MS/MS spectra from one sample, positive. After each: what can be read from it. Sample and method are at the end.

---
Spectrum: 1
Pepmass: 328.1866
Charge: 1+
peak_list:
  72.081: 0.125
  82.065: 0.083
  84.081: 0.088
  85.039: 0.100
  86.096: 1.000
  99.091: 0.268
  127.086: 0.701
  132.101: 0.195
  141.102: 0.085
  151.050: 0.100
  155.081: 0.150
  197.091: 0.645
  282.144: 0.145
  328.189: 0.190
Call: C15H26N3O5+; most likely C15H25N3O5 as [M+H]+. No structure assigned. Confidence 0.88. RT 4.3 min.
Ranked candidates for C15H25N3O5 [M+H]+: CCC(C)C(NC(=O)CC1N=C(O)C(C(C)C)N=C1O)C(=O)O (in silico) 0.08 | CC(C)CC(NC(=O)CC1N=C(O)C(C(C)C)N=C1O)C(=O)O (in silico) 0.06 | none of these 0.86
Peaks: m/z 72.081 C4H10N+ | m/z 82.065 C5H8N+ | m/z 84.081 C5H10N+ | m/z 85.039 C3H5N2O+ | m/z 86.096 C5H12N+ | m/z 99.091 C5H11N2+ | m/z 127.086 C6H11N2O+ | m/z 132.101 C6H14NO2+ | m/z 141.102 C7H13N2O+ | m/z 151.050 C7H7N2O2+ | m/z 155.081 C7H11N2O2+ | m/z 197.091 C9H13N2O3+ | m/z 282.144 C13H20N3O4+ (loss of C2H6O) | m/z 328.189 C15H26N3O5+ precursor

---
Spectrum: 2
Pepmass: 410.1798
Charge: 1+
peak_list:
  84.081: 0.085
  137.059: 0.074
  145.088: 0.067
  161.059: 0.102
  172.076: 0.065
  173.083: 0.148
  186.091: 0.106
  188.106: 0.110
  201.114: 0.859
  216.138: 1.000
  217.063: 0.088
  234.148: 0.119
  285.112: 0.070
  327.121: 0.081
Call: Best ion formula, uncertain: C20H28NO8+. This scan alone may not settle the call. Confidence 0.86. RT 4.3 min.
Peaks: m/z 137.059 C8H9O2+ | m/z 161.059 C10H9O2+ | m/z 172.076 C11H10NO+ | m/z 173.083 C11H11NO+• | m/z 186.091 C12H12NO+ | m/z 188.106 C12H14NO+ | m/z 201.114 C13H15NO+• | m/z 216.138 C14H18NO+ | m/z 217.063 C16H9O+ | m/z 234.148 C14H20NO2+ | m/z 285.112 C17H17O4+ | m/z 327.121 C19H19O5+ (loss of CH9NO3)

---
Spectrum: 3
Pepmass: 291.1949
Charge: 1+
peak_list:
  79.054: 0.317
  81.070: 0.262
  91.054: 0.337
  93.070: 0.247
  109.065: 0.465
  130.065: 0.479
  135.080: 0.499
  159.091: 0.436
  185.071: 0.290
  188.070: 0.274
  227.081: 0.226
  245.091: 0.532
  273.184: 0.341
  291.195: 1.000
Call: Ion formula C18H27O3+; adduct and structure open. Confidence 0.99. RT 4.2 min.
Peaks: m/z 79.054 C6H7+ | m/z 81.070 C6H9+ | m/z 91.054 C7H7+ | m/z 93.070 C7H9+ | m/z 109.065 C7H9O+ | m/z 135.080 C9H11O+ | m/z 273.184 C18H25O2+ (loss of H2O) | m/z 291.195 C18H27O3+ precursor

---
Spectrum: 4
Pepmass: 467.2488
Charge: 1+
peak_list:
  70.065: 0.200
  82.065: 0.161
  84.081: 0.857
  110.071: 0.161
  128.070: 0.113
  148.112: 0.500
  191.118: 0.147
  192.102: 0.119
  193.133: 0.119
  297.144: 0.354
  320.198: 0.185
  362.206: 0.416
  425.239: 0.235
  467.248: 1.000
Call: C22H35N4O7+; most likely C22H34N4O7 as [M+H]+. No structure assigned. Likely class: Carboxylic acids and derivatives. Confidence 0.74. RT 4.6 min.
Peaks: m/z 70.065 C4H8N+ | m/z 82.065 C5H8N+ | m/z 84.081 C5H10N+ | m/z 110.071 C5H8N3+ | m/z 128.070 C6H10NO2+ | m/z 148.112 C10H14N+ | m/z 191.118 C11H15N2O+ | m/z 192.102 C11H14NO2+ | m/z 193.133 C11H17N2O+ | m/z 297.144 C14H21N2O5+ | m/z 362.206 C19H28N3O4+ | m/z 425.239 C20H33N4O6+ (loss of C2H2O) | m/z 467.248 C22H35N4O7+ precursor

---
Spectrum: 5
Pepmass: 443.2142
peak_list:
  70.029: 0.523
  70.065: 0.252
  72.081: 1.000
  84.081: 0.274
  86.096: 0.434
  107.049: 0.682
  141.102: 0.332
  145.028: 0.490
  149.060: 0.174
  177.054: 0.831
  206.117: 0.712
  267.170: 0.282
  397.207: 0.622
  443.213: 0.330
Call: Best ion formula, uncertain: C19H31N4O8+. Confidence 0.52. RT 4.3 min.
Peaks: m/z 70.029 C3H4NO+ | m/z 70.065 C4H8N+ | m/z 72.081 C4H10N+ | m/z 84.081 C5H10N+ | m/z 86.096 C5H12N+ | m/z 107.049 C7H7O+ | m/z 141.102 C7H13N2O+ | m/z 145.028 C9H5O2+ | m/z 149.060 C9H9O2+ | m/z 177.054 C10H9O3+ | m/z 206.117 C12H16NO2+ | m/z 267.170 C14H23N2O3+ | m/z 397.207 C18H29N4O6+ (loss of CH2O2) | m/z 443.213 C19H31N4O8+ precursor

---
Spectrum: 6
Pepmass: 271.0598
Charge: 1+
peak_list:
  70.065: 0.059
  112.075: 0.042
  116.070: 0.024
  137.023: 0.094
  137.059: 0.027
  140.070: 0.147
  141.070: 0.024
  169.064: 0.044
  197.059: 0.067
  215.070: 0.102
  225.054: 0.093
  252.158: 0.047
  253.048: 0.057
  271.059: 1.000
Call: Losses from the precursor: CH2O2 to 225.054, C2H2O3 to 197.059. Fragments with one fitting formula: 141.070 C11H9+, 140.070 C7H10NO2+, 116.070 C5H10NO2+, 112.075 C6H10NO+, 70.065 C4H8N+. Often a marker: 70.065 (proline immonium); isomers are possible. RT 4.3 min.

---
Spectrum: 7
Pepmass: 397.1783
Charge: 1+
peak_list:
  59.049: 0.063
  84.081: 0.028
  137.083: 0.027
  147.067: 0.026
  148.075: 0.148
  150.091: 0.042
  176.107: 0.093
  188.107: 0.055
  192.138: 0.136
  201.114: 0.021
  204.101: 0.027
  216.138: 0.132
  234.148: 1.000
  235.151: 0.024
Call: Best ion formula, uncertain: C19H29N2O5S+. Confidence 0.56. RT 4.3 min.
Peaks: m/z 59.049 C3H7O+ | m/z 148.075 C9H10NO+ | m/z 150.091 C9H12NO+ | m/z 176.107 C11H14NO+ | m/z 188.107 C12H14NO+ | m/z 192.138 C12H18NO+ | m/z 216.138 C14H18NO+ | m/z 234.148 C14H20NO2+

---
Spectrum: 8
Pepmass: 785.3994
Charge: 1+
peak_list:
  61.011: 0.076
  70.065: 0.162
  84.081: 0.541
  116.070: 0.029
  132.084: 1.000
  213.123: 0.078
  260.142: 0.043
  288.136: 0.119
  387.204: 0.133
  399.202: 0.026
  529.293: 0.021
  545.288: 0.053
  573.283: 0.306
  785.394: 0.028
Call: C38H57N8O8S+; most likely C38H56N8O8S as [M+H]+. No structure assigned. Confidence 0.79. RT 4.5 min.
Ranked candidates for C38H56N8O8S [M+H]+: CSCCC(C(=O)NC(CCC(N)=O)C(=O)NC(C(=O)NC(Cc1c[nH]c2ccccc12)C(=O)N1CCCC1C(=O)N1CCCC1C(=O)O)C(C)C)N(C)C (in silico) 0.10 | none of these 0.90
Peaks: m/z 61.011 C2H5S+ | m/z 70.065 C4H8N+ | m/z 84.081 C5H10N+ | m/z 132.084 C6H14NS+ | m/z 785.394 C38H57N8O8S+ precursor

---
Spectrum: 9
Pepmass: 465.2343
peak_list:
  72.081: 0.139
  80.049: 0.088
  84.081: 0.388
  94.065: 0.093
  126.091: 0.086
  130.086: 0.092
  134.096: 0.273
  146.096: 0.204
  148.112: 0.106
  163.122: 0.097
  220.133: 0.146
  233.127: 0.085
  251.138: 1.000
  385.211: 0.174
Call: Best ion formula, uncertain: C22H33N4O7+. This spectrum alone may not be enough to confirm it. Confidence 0.61. RT 4.3 min.
Peaks: m/z 72.081 C4H10N+ | m/z 80.049 C5H6N+ | m/z 84.081 C5H10N+ | m/z 94.065 C6H8N+ | m/z 126.091 C7H12NO+ | m/z 130.086 C6H12NO2+ | m/z 134.096 C9H12N+ | m/z 146.096 C10H12N+ | m/z 148.112 C10H14N+ | m/z 163.122 C10H15N2+ | m/z 220.133 C13H18NO2+ | m/z 233.127 C13H17N2O2+ | m/z 251.138 C13H19N2O3+

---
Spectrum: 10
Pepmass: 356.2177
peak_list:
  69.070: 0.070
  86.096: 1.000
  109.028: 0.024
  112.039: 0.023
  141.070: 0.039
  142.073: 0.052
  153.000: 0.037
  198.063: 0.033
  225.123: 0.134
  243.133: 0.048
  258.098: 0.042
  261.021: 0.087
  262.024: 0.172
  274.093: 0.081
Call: Fragments with one fitting formula: 86.096 C5H12N+, 69.070 C5H9+. Often a marker: 86.096 (leucine or isoleucine immonium); isomers are possible. RT 4.6 min.

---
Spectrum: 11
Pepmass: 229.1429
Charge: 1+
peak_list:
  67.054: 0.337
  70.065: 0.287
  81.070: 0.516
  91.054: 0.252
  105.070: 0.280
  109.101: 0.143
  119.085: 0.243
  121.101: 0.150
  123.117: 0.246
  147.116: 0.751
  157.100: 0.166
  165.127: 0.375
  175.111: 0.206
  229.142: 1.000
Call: Losses from the precursor: 3 H2O to 175.111, CH2O2 + H2O to 165.127. Fragments with one fitting formula: 165.127 C11H17O+, 123.117 C9H15+, 121.101 C9H13+, 109.101 C8H13+, 81.070 C6H9+, 70.065 C4H8N+, 67.054 C5H7+. Often a marker: 70.065 (proline immonium); isomers are possible. RT 4.5 min.

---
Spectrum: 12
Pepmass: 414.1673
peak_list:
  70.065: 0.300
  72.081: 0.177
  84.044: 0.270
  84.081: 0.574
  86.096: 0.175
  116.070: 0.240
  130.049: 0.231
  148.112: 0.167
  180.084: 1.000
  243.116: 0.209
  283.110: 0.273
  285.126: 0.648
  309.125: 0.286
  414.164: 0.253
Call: Ranked ion formulas (unconfirmed): C18H28N3O6S+ 0.22. Losses from the precursor: C5H7NO3 to 285.126. Fragments with one fitting formula: 148.112 C10H14N+, 130.049 C5H8NO3+, 116.070 C5H10NO2+, 86.096 C5H12N+, 84.081 C5H10N+, 84.044 C4H6NO+, 72.081 C4H10N+, 70.065 C4H8N+. Often a marker: 86.096 (leucine or isoleucine immonium), 84.081 (lysine or pipecolate immonium), 84.044 (glutamate or glutamine fragment); isomers are possible. RT 4.4 min.

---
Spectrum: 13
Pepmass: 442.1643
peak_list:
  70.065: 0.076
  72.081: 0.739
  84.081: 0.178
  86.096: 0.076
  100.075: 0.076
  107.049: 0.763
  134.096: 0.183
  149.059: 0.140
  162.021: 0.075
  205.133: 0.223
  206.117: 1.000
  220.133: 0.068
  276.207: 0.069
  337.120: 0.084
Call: C19H28N3O7S+; most likely C19H27N3O7S as [M+H]+. No structure assigned. This scan alone may not settle the call. Confidence 0.76. RT 4.2 min.
Peaks: m/z 70.065 C4H8N+ | m/z 72.081 C4H10N+ | m/z 84.081 C5H10N+ | m/z 86.096 C5H12N+ | m/z 100.075 C5H10NO+ | m/z 107.049 C7H7O+ | m/z 134.096 C9H12N+ | m/z 149.059 C9H9O2+ | m/z 162.021 C5H8NO3S+ | m/z 205.133 C12H17N2O+ | m/z 206.117 C12H16NO2+ | m/z 220.133 C13H18NO2+ | m/z 276.207 C16H26N3O+ | m/z 337.120 C16H21N2O4S+

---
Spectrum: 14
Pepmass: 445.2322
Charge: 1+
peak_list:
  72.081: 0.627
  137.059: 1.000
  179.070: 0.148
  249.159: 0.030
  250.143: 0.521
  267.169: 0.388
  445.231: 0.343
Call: Tentatively JBIR-94, COc1cc(CCC(=O)NCCCCNC(=O)CCc2ccc(O)c(OC)c2)ccc1O (C24H32N2O6, [M+H]+). Likely class: Phenols. Confidence 0.69. RT 4.5 min.
Ranked candidates for C24H32N2O6 [M+H]+: JBIR-94, COc1cc(CCC(=O)NCCCCNC(=O)CCc2ccc(O)c(OC)c2)ccc1O 0.69 | none of these 0.31
Peaks: m/z 72.081 C4H10N+ | m/z 137.059 C8H9O2+ | m/z 179.070 C10H11O3+ | m/z 250.143 C14H20NO3+ | m/z 267.169 C14H23N2O3+ | m/z 445.231 C24H33N2O6+ precursor

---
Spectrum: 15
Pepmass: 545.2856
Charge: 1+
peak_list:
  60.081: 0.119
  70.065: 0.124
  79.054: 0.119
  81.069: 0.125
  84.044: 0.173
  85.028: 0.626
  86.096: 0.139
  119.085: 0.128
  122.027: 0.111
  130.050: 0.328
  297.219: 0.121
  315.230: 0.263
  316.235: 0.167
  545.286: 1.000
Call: Fragments with one fitting formula: 130.050 C5H8NO3+, 119.085 C9H11+, 86.096 C5H12N+, 85.028 C4H5O2+, 84.044 C4H6NO+, 81.069 C6H9+, 79.054 C6H7+, 70.065 C4H8N+, 60.081 C3H10N+. Often a marker: 86.096 (leucine or isoleucine immonium), 85.028 (the acylcarnitine marker), 84.044 (glutamate or glutamine fragment); isomers are possible. RT 4.5 min.

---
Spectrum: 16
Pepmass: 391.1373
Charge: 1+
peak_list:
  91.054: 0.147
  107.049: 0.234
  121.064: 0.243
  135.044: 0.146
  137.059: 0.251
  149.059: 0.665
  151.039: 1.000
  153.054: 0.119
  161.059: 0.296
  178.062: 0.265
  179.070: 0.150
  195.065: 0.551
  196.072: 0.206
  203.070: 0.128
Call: Fragments with one fitting formula: 121.064 C8H9O+, 107.049 C7H7O+, 91.054 C7H7+. RT 4.5 min.

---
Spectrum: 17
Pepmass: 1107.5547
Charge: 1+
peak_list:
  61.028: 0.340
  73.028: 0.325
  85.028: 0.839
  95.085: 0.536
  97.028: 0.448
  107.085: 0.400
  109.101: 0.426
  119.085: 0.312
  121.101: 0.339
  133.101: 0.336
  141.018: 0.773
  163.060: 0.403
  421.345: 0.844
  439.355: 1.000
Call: [M+H]+ of C53H86O24; a weak lead is CC1(C)CC2C3=CCC4C5(C)CCC(OC6OC(C(=O)O)C(O)C(O)C6OC6OC(CO)C(O)C(O)C6OC6OC(CO)C(O)C(O)C6O)C(C)(CO)C5CCC4(C)C3(C)CCC2(C)C(OC2OCC(O)C(O)C2O)C1O or something close to it. Likely class: Prenol lipids. Confidence 0.53. RT 4.5 min.
Ranked candidates for C53H86O24 [M+H]+: Soyasaponin A2, CC1(C)CC2C3=CCC4C5(C)CCC(OC6OC(C(=O)O)C(O)C(O)C6OC6OC(CO)C(O)C(O)C6O)C(C)(CO)C5CCC4(C)C3(C)CCC2(C)C(OC2OCC(O)C(OC3OC(CO)C(O)C(O)C3O)C2O)C1O 0.30 | CC1(C)CC2C3=CCC4C5(C)CCC(OC6OC(C(=O)O)C(O)C(O)C6OC6OC(CO)C(O)C(O)C6O)C(C)(CO)C5CCC4(C)C3(C)CCC2(C)C(OC2OCC(O)C(O)C2OC2OC(CO)C(O)C(O)C2O)C1O 0.12 | CC1(C)CC2C3=CCC4C5(C)CCC(OC6OC(C(=O)O)C(O)C(O)C6OC6OC(CO)C(O)C(O)C6OC6OC(CO)C(O)C(O)C6O)C(C)(CO)C5CCC4(C)C3(C)CCC2(C)C(OC2OCC(O)C(O)C2O)C1O 0.06 | CC1(C)CC(O)C2(CO)C(O)CC3(C)C(=CCC4C5(C)CCC(OC6OC(C(=O)O)C(O)C(OC7OCC(O)C(O)C7OC7OC(CO)C(O)C(O)C7O)C6OC6OC(CO)C(O)C(O)C6O)C(C)(C)C5CCC43C)C2C1 0.06 | none of these 0.46
Peaks: m/z 61.028 C2H5O2+ | m/z 73.028 C3H5O2+ | m/z 85.028 C4H5O2+ | m/z 95.085 C7H11+ | m/z 97.028 C5H5O2+ | m/z 107.085 C8H11+ | m/z 109.101 C8H13+ | m/z 119.085 C9H11+ | m/z 121.101 C9H13+ | m/z 133.101 C10H13+ | m/z 141.018 C6H5O4+ | m/z 163.060 C6H11O5+ | m/z 421.345 C30H45O+ | m/z 439.355 C30H47O2+

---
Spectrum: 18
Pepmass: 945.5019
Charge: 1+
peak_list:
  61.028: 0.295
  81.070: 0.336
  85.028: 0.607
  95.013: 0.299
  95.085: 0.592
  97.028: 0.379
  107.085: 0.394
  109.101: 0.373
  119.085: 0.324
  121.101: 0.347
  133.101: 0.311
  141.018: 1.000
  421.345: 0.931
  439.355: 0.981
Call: Fragments with one fitting formula: 133.101 C10H13+, 121.101 C9H13+, 119.085 C9H11+, 109.101 C8H13+, 107.085 C8H11+, 97.028 C5H5O2+, 95.085 C7H11+, 95.013 C5H3O2+, 85.028 C4H5O2+, 81.070 C6H9+, 61.028 C2H5O2+. RT 4.6 min.

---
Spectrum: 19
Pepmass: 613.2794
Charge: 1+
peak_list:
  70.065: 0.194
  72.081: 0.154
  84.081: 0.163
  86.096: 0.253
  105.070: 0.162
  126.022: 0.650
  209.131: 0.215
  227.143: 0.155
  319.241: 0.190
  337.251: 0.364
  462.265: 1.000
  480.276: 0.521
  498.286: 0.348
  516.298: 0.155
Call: [M+NH4]+ of C26H45NO10S2; a weak lead is 3-Sulfocholyltaurine, CC(CCC(=O)NCCS(=O)(=O)O)C1CCC2C3C(O)CC4CC(OS(=O)(=O)O)CCC4(C)C3CC(O)C12C or something close to it. Likely class: Steroids and steroid derivatives. Confidence 0.52. RT 4.5 min.
Ranked candidates for C26H45NO10S2 [M+NH4]+: 3-Sulfocholyltaurine, CC(CCC(=O)NCCS(=O)(=O)O)C1CCC2C3C(O)CC4CC(OS(=O)(=O)O)CCC4(C)C3CC(O)C12C 0.26 | CC(CCC(=O)NCCS(=O)(=O)O)C1CCC2C3C(OS(=O)(=O)O)CC4CC(O)CCC4(C)C3CC(O)C12C 0.16 | none of these 0.58
Peaks: m/z 70.065 C4H8N+ | m/z 72.081 C4H10N+ | m/z 84.081 C5H10N+ | m/z 86.096 C5H12N+ | m/z 105.070 C8H9+ | m/z 126.022 C2H8NO3S+ | m/z 209.131 C8H21N2O2S+ | m/z 227.143 C16H19O+ | m/z 516.298 C26H46NO7S+ (loss of H3NO3S)

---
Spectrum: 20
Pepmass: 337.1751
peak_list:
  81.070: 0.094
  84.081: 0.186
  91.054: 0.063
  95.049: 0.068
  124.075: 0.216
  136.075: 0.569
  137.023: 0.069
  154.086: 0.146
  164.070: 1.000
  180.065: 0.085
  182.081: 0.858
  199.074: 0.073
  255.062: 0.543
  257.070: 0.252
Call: Ranked ion formulas (unconfirmed): C17H25N2O5+ 0.27. Fragments with one fitting formula: 154.086 C8H12NO2+, 136.075 C8H10NO+, 124.075 C7H10NO+, 95.049 C6H7O+, 91.054 C7H7+, 84.081 C5H10N+, 81.070 C6H9+. Often a marker: 136.075 (tyrosine immonium), 84.081 (lysine or pipecolate immonium); isomers are possible. RT 4.4 min.

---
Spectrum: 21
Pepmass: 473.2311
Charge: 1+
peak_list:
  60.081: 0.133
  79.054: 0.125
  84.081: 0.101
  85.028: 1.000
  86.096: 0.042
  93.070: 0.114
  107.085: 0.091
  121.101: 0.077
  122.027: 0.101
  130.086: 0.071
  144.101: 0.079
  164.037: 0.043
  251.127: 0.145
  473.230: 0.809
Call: Best ion formula, uncertain: C22H37N2O7S+. Confidence 0.78. RT 4.5 min.
Ranked candidates for C22H36N2O7S [M+H]+: CCC=CCC=CC(CC(=O)OC(CC(=O)[O-])C[N+](C)(C)C)SCC(NC(C)=O)C(=O)O (in silico) 0.13 | none of these 0.87
Peaks: m/z 60.081 C3H10N+ | m/z 79.054 C6H7+ | m/z 84.081 C5H10N+ | m/z 85.028 C4H5O2+ | m/z 86.096 C5H12N+ | m/z 93.070 C7H9+ | m/z 107.085 C8H11+ | m/z 121.101 C9H13+ | m/z 122.027 C3H8NO2S+ | m/z 130.086 C6H12NO2+ | m/z 144.101 C7H14NO2+ | m/z 164.037 C5H10NO3S+ | m/z 251.127 C14H19O4+ | m/z 473.230 C22H37N2O7S+ precursor

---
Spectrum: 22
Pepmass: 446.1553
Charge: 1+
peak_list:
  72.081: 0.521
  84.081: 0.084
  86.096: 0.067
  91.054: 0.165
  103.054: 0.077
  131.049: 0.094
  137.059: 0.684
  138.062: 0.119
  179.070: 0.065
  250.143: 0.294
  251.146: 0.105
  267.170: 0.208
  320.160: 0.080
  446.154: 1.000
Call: Fragments with one fitting formula: 103.054 C8H7+, 91.054 C7H7+, 86.096 C5H12N+, 84.081 C5H10N+, 72.081 C4H10N+. Often a marker: 91.054 (benzyl or tropylium); isomers are possible. RT 4.5 min.

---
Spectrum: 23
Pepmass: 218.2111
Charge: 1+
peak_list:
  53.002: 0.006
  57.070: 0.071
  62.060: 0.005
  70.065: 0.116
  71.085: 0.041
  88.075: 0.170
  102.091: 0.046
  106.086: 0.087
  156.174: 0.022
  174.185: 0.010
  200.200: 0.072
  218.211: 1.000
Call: Tentatively 2-[2-hydroxyethyl(octyl)amino]ethanol, CCCCCCCCN(CCO)CCO (C12H27NO2, [M+H]+). Likely class: Organonitrogen compounds. Confidence 0.60. RT 4.6 min.
Ranked candidates: 2-[2-hydroxyethyl(octyl)amino]ethanol, CCCCCCCCN(CCO)CCO as [M+H]+ 0.60 | Dodecanoic acid, CCCCCCCCCCCC(=O)O as [M+NH4]+ 0.07 | none of these 0.33
Peaks: m/z 57.070 C4H9+ | m/z 70.065 C4H8N+ | m/z 71.085 C5H11+ | m/z 88.075 C4H10NO+ | m/z 102.091 C5H12NO+ | m/z 106.086 C4H12NO2+ | m/z 156.174 C10H22N+ (loss of C2H6O2) | m/z 174.185 C10H24NO+ (loss of C2H4O) | m/z 200.200 C12H26NO+ (loss of H2O) | m/z 218.211 C12H28NO2+ precursor

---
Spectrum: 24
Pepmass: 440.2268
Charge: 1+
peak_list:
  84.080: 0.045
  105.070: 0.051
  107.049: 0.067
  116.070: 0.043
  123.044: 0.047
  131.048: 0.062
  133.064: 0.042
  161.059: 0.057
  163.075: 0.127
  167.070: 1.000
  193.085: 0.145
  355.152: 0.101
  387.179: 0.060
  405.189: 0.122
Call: Tentatively 5,5'-Dimethoxysecoisolariciresinol, COc1cc(CC(CO)C(CO)Cc2cc(OC)c(O)c(OC)c2)cc(OC)c1O (C22H30O8, [M+NH4]+). Likely class: Dibenzylbutane lignans. Confidence 0.53. RT 4.5 min.
Ranked candidates for C22H30O8 [M+NH4]+: 5,5'-Dimethoxysecoisolariciresinol, COc1cc(CC(CO)C(CO)Cc2cc(OC)c(O)c(OC)c2)cc(OC)c1O 0.53 | none of these 0.47
Peaks: m/z 105.070 C8H9+ | m/z 107.049 C7H7O+ | m/z 123.044 C7H7O2+ | m/z 131.048 C9H7O+ | m/z 133.064 C9H9O+ | m/z 161.059 C10H9O2+ | m/z 163.075 C10H11O2+ | m/z 167.070 C9H11O3+ | m/z 193.085 C11H13O3+ | m/z 355.152 C21H23O5+ (loss of CH11NO3) | m/z 387.179 C22H27O6+ (loss of 2 H2O + NH3) | m/z 405.189 C22H29O7+ (loss of H2O + NH3)

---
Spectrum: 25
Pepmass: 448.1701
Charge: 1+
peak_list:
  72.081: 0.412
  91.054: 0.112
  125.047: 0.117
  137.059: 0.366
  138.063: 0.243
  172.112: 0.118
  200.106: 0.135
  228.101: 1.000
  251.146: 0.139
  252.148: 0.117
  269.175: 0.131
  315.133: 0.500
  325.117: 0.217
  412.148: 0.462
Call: Ranked ion formulas (unconfirmed): C21H26N3O8+ 0.90. The first would be C21H25N3O8 as [M+H]+. If C21H26N3O8+: peaks explained: 412.148 C21H22N3O6+, 325.117 C18H17N2O4+, 315.133 C17H19N2O4+, 252.148 C16H18N3+, 228.101 C14H14NO2+, 200.106 C13H14NO+, 172.112 C12H14N+, 137.059 C8H9O2+, 91.054 C7H7+, 72.081 C4H10N+. Losses from the precursor: 2 H2O to 412.148. RT 4.6 min.

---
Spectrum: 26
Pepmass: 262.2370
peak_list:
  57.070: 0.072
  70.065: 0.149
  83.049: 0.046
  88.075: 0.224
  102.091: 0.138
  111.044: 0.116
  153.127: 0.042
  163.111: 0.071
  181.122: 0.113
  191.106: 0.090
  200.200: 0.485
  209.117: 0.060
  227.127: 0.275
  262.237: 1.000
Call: Tentatively 2-[2-(2-hydroxyethoxy)ethyl-octylamino]ethanol, CCCCCCCCN(CCO)CCOCCO (C14H31NO3, [M+H]+). Confidence 0.51. RT 4.7 min.
Ranked candidates for C14H31NO3 [M+H]+: 2-[2-(2-hydroxyethoxy)ethyl-octylamino]ethanol, CCCCCCCCN(CCO)CCOCCO 0.51 | none of these 0.49
Peaks: m/z 57.070 C4H9+ | m/z 70.065 C4H8N+ | m/z 83.049 C5H7O+ | m/z 88.075 C4H10NO+ | m/z 102.091 C5H12NO+ | m/z 200.200 C12H26NO+ (loss of C2H6O2) | m/z 262.237 C14H32NO3+ precursor

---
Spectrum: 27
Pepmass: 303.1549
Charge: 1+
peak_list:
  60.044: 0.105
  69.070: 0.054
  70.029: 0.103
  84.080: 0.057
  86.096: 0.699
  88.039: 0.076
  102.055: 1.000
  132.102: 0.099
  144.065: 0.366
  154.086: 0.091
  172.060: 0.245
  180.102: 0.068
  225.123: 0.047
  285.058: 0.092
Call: C13H23N2O6+; most likely C13H22N2O6 as [M+H]+. No structure assigned. Likely class: Carboxylic acids and derivatives. Confidence 0.86. RT 4.1 min.
Peaks: m/z 60.044 C2H6NO+ | m/z 69.070 C5H9+ | m/z 70.029 C3H4NO+ | m/z 84.080 C5H10N+ | m/z 86.096 C5H12N+ | m/z 88.039 C3H6NO2+ | m/z 102.055 C4H8NO2+ | m/z 132.102 C6H14NO2+ | m/z 144.065 C6H10NO3+ | m/z 154.086 C8H12NO2+ | m/z 172.060 C7H10NO4+ | m/z 180.102 C10H14NO2+ | m/z 225.123 C11H17N2O3+ (loss of C2H6O3)

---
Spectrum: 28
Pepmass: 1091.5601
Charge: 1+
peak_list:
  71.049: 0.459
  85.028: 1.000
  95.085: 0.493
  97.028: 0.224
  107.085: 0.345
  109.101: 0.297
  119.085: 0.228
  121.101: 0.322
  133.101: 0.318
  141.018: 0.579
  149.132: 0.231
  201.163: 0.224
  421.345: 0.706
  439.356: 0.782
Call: [M+H]+ of C53H86O23; a weak lead is Kudzusaponin SA3, CC1OC(OC2C(OC3C(OC4CCC5(C)C(CCC6(C)C5CC=C5C7CC(C)(C)C(O)C(OC8OCC(O)C(O)C8O)C7(C)CCC56C)C4(C)CO)OC(C(=O)O)C(O)C3O)OC(CO)C(O)C2O)C(O)C(O)C1O or something close to it. Likely class: Prenol lipids. Confidence 0.52. RT 4.6 min.
Ranked candidates for C53H86O23 [M+H]+: Kudzusaponin SA3, CC1OC(OC2C(OC3C(OC4CCC5(C)C(CCC6(C)C5CC=C5C7CC(C)(C)C(O)C(OC8OCC(O)C(O)C8O)C7(C)CCC56C)C4(C)CO)OC(C(=O)O)C(O)C3O)OC(CO)C(O)C2O)C(O)C(O)C1O 0.11 | CC1OC(OC2C(OC3C(OC4CCC5(C)C(CCC6(C)C5CC=C5C7CC(C)(CO)CC(O)C7(C)CCC56C)C4(C)CO)OC(C(=O)O)C(O)C3O)OC(CO)C(O)C2OC2OCC(O)C(O)C2O)C(O)C(O)C1O 0.04 | none of these 0.85
Peaks: m/z 71.049 C4H7O+ | m/z 85.028 C4H5O2+ | m/z 95.085 C7H11+ | m/z 97.028 C5H5O2+ | m/z 107.085 C8H11+ | m/z 109.101 C8H13+ | m/z 119.085 C9H11+ | m/z 121.101 C9H13+ | m/z 133.101 C10H13+ | m/z 141.018 C6H5O4+ | m/z 149.132 C11H17+ | m/z 201.163 C15H21+ | m/z 421.345 C30H45O+ | m/z 439.356 C30H47O2+

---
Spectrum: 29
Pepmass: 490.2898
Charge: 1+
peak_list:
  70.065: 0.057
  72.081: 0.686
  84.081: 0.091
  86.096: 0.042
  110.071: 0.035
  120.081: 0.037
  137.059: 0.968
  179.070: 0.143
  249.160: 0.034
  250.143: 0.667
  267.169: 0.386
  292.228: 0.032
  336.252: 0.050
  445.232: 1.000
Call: Best ion formula, uncertain: C26H40N3O6+. This spectrum alone may not be enough to confirm it. Confidence 0.64. RT 4.5 min.
Peaks: m/z 70.065 C4H8N+ | m/z 72.081 C4H10N+ | m/z 84.081 C5H10N+ | m/z 86.096 C5H12N+ | m/z 137.059 C8H9O2+ | m/z 179.070 C10H11O3+ | m/z 250.143 C14H20NO3+ | m/z 267.169 C14H23N2O3+ | m/z 336.252 C20H34NO3+ | m/z 445.232 C24H33N2O6+ (loss of C2H7N)

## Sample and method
Organism: Mus musculus
Acquired on: Q Exactive
Sample: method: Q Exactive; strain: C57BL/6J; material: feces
Project: Hyperglycemic Gut Antibiotic Resilience
